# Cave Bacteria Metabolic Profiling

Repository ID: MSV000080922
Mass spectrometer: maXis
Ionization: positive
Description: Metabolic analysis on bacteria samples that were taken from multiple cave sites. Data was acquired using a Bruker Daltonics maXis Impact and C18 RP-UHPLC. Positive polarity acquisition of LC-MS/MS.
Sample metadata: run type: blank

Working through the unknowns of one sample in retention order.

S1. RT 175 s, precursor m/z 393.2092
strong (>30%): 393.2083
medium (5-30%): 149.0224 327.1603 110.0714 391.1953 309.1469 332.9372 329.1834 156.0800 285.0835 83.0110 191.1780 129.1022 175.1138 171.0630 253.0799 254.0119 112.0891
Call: Not annotated.

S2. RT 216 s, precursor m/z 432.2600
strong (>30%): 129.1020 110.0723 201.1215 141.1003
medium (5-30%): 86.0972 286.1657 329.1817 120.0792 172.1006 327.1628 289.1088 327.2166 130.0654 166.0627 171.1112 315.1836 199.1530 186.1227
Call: Low-mass fragments fit 86.0972 C5H12N+. Possible markers: 86.0972 (leucine or isoleucine immonium).

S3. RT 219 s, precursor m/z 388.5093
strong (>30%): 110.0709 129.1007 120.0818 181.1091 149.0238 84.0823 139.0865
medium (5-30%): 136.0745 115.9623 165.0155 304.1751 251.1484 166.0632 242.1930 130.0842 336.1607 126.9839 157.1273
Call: Low-mass fragments fit 84.0823 C5H10N+. Possible markers: 84.0823 (lysine or pipecolate immonium).

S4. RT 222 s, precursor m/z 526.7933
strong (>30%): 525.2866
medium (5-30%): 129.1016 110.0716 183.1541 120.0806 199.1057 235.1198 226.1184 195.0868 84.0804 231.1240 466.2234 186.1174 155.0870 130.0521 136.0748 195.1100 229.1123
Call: Low-mass fragments fit 84.0804 C5H10N+.

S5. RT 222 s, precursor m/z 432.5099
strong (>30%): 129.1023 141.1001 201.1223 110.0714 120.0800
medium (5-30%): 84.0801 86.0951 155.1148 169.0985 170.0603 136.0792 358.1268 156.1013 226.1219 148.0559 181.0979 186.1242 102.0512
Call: Low-mass fragments fit 86.0951 C5H12N+, 84.0801 C5H10N+. Possible markers: 86.0951 (leucine or isoleucine immonium), 84.0801 (lysine or pipecolate immonium).

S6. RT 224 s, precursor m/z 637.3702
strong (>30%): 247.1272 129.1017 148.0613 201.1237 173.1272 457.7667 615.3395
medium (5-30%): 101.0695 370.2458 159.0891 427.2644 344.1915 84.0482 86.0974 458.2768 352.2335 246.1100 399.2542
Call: Low-mass fragments fit 101.0695 C4H9N2O+, 86.0974 C5H12N+. Possible markers: 86.0974 (leucine or isoleucine immonium).

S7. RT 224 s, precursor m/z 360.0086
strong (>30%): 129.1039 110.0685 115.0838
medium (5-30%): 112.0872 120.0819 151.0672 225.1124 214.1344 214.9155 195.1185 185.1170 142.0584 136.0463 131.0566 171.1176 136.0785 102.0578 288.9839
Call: Low-mass fragments fit 129.1039 C6H13N2O+.

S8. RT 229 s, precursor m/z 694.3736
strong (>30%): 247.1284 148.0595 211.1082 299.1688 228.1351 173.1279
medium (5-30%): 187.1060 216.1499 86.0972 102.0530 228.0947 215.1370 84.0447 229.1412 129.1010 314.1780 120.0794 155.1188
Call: Low-mass fragments fit 86.0972 C5H12N+. Possible markers: 86.0972 (leucine or isoleucine immonium).

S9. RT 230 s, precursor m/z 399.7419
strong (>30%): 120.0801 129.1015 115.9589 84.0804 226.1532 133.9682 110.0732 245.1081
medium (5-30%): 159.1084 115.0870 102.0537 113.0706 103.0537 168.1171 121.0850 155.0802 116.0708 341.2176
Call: Low-mass fragments fit 116.0708 C5H10NO2+, 115.0870 C5H11N2O+, 102.0537 C4H8NO2+, 84.0804 C5H10N+. Possible markers: 84.0804 (lysine or pipecolate immonium).

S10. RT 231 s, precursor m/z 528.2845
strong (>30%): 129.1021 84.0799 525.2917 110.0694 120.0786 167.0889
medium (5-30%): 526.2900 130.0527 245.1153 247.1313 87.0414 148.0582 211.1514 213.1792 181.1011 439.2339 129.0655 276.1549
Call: Low-mass fragments fit 84.0799 C5H10N+. Possible markers: 84.0799 (lysine or pipecolate immonium).

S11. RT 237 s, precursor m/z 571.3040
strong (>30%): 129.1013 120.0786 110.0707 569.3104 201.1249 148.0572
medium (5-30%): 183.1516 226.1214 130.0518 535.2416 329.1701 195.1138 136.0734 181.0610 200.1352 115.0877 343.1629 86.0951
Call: Best ion formula, uncertain: C28H44N4NaO7+. Another ion of the same compound would help confirm this. (p = 0.69).
Fragment ions: 86.0951 = C5H12N+ | 115.0877 = C5H11N2O+ | 129.1013 = C6H13N2O+ | 200.1352 = C7H19N3NaO2+

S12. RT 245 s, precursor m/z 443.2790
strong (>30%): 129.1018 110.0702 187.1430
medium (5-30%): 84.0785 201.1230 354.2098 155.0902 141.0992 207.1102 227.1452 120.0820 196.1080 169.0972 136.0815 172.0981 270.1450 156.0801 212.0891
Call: No annotation.

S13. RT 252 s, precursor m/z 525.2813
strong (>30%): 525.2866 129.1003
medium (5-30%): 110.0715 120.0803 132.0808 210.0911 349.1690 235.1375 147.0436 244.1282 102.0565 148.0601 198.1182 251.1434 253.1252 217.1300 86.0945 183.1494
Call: Low-mass fragments fit 102.0565 C4H8NO2+.

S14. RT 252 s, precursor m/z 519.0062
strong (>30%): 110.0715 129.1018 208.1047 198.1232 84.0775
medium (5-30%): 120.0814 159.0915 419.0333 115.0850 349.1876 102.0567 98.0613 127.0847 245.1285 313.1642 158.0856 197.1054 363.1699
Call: Low-mass fragments fit 115.0850 C5H11N2O+, 102.0567 C4H8NO2+.

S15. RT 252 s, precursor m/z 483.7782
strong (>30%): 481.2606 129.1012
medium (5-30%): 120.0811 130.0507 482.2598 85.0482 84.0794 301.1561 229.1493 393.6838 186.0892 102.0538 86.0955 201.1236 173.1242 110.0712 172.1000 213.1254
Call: Low-mass fragments fit 102.0538 C4H8NO2+, 86.0955 C5H12N+, 84.0794 C5H10N+. Possible markers: 84.0794 (lysine or pipecolate immonium).

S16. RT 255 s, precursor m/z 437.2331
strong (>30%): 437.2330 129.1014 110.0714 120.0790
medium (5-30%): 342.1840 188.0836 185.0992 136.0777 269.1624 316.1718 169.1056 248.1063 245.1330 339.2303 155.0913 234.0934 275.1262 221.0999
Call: No annotation.

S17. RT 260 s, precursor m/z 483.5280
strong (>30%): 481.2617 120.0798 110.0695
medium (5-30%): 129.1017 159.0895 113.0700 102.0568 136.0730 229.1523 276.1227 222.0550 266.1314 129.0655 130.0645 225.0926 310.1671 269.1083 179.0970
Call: Low-mass fragments fit 102.0568 C4H8NO2+.

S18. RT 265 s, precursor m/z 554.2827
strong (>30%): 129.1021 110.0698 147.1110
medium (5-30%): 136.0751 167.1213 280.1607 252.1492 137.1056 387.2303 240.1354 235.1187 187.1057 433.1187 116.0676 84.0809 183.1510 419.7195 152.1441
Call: Low-mass fragments fit 152.1441 C10H18N+, 147.1110 C6H15N2O2+, 84.0809 C5H10N+. Possible markers: 84.0809 (lysine or pipecolate immonium).

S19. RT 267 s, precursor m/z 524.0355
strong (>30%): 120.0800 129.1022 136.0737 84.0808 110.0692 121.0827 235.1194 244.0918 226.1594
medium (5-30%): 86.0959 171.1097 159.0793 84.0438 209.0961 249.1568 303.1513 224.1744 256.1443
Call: Low-mass fragments fit 86.0959 C5H12N+, 84.0808 C5H10N+. Possible markers: 86.0959 (leucine or isoleucine immonium), 84.0808 (lysine or pipecolate immonium).

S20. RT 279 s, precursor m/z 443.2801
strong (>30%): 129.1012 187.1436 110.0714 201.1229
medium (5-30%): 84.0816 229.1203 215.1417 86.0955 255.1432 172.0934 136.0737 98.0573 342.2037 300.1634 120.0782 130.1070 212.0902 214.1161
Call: Low-mass fragments fit 86.0955 C5H12N+, 84.0816 C5H10N+. Possible markers: 86.0955 (leucine or isoleucine immonium), 84.0816 (lysine or pipecolate immonium).

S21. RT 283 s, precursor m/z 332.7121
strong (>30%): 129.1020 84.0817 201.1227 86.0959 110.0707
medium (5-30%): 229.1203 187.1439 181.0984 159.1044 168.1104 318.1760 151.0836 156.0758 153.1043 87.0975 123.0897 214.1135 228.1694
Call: Low-mass fragments fit 86.0959 C5H12N+, 84.0817 C5H10N+. Possible markers: 86.0959 (leucine or isoleucine immonium), 84.0817 (lysine or pipecolate immonium).

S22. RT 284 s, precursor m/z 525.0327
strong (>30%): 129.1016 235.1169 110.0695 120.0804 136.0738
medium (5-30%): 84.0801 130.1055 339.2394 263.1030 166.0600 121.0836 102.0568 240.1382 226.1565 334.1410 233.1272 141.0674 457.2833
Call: Low-mass fragments fit 102.0568 C4H8NO2+, 84.0801 C5H10N+. Possible markers: 84.0801 (lysine or pipecolate immonium).

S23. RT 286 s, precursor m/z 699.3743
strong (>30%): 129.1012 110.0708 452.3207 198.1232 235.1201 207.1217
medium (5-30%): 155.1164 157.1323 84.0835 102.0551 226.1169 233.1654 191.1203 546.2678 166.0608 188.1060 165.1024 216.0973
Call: Low-mass fragments fit 102.0551 C4H8NO2+. Candidate ion formulas, none certain: C38H50F3N4O5+, score 0.37.

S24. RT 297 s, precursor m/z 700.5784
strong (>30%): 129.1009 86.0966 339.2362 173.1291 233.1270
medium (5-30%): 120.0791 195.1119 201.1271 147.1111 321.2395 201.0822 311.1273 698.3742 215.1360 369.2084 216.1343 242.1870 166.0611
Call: Low-mass fragments fit 147.1111 C6H15N2O2+, 86.0966 C5H12N+. Possible markers: 86.0966 (leucine or isoleucine immonium).

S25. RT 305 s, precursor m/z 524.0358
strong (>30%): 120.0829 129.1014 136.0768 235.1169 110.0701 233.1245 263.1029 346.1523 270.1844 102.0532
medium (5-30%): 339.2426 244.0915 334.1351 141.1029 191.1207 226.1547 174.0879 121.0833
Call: Low-mass fragments fit 102.0532 C4H8NO2+.

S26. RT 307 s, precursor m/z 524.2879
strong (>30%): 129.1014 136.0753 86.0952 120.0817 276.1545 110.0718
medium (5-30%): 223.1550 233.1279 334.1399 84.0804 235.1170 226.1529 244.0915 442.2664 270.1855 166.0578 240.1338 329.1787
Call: Low-mass fragments fit 86.0952 C5H12N+, 84.0804 C5H10N+. Possible markers: 86.0952 (leucine or isoleucine immonium), 84.0804 (lysine or pipecolate immonium).

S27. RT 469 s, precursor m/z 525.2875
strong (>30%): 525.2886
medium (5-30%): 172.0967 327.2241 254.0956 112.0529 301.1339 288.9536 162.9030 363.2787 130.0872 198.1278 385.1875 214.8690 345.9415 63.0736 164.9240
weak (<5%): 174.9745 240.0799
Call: No confident match or formula.
